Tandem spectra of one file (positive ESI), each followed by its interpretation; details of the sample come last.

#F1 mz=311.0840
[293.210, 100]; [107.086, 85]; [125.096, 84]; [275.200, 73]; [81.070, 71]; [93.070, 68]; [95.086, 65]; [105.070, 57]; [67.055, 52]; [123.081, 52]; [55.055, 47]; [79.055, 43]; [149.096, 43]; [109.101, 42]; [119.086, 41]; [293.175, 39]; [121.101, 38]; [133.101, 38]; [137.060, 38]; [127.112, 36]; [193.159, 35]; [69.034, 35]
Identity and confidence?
By mass alone: 107.086 C8H11+, 105.070 C8H9+, 95.086 C7H11+, 93.070 C7H9+, 81.070 C6H9+. Formula: undetermined. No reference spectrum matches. Elutes at 4.6 min.

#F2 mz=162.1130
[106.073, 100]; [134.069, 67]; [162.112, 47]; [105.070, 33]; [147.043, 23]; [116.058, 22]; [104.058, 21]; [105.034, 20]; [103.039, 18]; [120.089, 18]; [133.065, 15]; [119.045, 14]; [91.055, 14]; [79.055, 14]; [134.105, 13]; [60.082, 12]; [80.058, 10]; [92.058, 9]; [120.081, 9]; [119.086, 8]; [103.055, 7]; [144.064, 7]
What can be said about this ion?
Neutral losses: C3H9N to 103.039. Ion formula C7H16NO3+; adduct and structure open. A better scan would help confirm this. Much of the strong signal is not assigned to this ion. Elutes at 4.6 min.

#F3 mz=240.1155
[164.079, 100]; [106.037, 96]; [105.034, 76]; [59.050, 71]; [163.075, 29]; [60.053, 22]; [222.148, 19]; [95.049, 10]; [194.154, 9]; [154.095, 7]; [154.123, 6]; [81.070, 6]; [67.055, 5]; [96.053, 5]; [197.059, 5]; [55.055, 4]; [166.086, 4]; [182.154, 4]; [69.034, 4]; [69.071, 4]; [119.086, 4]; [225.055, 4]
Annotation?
By mass alone: 81.070 C6H9+, 67.055 C5H7+, 59.050 C3H7O+. Formula: undetermined. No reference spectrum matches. Elutes at 4.6 min.

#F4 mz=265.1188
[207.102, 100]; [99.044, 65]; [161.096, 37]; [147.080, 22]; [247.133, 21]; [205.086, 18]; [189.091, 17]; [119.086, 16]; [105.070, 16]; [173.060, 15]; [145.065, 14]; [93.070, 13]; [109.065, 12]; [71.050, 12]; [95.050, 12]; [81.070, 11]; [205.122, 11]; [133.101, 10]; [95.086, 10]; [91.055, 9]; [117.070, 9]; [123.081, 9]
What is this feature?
[M+H]+ of C13H16N2O4, probably Phenylacetylglutamine, NC(=O)CCC(NC(=O)Cc1ccccc1)C(=O)O. Class: Carboxylic acids and derivatives. A better scan would help confirm this. Estimated probability 0.75. Elutes at 4.6 min.
Candidates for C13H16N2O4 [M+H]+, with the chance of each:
Phenylacetylglutamine, NC(=O)CCC(NC(=O)Cc1ccccc1)C(=O)O, p=75%
none of these, p=25%

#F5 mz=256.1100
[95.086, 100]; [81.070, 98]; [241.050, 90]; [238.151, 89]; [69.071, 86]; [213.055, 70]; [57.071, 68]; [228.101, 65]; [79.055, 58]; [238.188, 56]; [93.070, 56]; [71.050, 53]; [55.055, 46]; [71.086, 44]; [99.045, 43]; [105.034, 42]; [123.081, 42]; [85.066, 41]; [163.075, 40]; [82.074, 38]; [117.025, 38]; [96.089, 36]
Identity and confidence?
Likely formula C13H18ClNO2 ([M+H]+, ion C13H19ClNO2+). A better scan would help confirm this. Estimated probability 0.73. Elutes at 4.6 min.

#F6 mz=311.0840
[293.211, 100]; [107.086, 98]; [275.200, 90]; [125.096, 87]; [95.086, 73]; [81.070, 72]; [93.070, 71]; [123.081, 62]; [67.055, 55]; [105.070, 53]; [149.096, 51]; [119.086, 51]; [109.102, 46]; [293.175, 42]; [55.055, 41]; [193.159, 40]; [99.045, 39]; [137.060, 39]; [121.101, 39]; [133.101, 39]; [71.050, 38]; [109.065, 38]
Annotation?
By mass alone: 107.086 C8H11+, 95.086 C7H11+, 93.070 C7H9+, 81.070 C6H9+, 67.055 C5H7+. Formula: undetermined. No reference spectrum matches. Elutes at 4.6 min.

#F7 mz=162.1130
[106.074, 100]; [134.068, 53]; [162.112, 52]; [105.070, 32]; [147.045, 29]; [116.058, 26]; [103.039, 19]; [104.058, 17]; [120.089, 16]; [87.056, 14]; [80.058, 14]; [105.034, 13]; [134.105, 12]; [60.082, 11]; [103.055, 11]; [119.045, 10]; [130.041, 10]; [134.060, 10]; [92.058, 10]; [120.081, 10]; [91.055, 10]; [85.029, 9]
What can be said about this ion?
Neutral losses: C3H9N to 103.039. Ion formula C7H16NO3+; adduct and structure open. A better scan would help confirm this. Much of the strong signal is not assigned to this ion. Elutes at 4.6 min.

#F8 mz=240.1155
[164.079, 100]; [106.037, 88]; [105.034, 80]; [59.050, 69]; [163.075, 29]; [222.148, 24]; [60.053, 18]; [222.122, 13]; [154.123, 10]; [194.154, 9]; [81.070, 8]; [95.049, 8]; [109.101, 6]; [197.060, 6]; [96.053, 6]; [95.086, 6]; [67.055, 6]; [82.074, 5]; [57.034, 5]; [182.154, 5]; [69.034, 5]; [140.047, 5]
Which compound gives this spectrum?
By mass alone: 109.101 C8H13+, 95.086 C7H11+, 81.070 C6H9+, 67.055 C5H7+, 59.050 C3H7O+. Formula: undetermined. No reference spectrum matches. Elutes at 4.6 min.

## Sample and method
Source given for the study: chemicals
MS platform: Q Exactive Plus
Study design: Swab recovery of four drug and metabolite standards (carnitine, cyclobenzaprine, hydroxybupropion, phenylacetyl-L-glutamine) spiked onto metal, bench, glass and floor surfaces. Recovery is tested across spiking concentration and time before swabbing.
Sample metadata: material: hydroxybupropion; time: 45 min; setting: Metal surface; dose: 0.01 uM
Project: Swabbing Project Massive Documents data
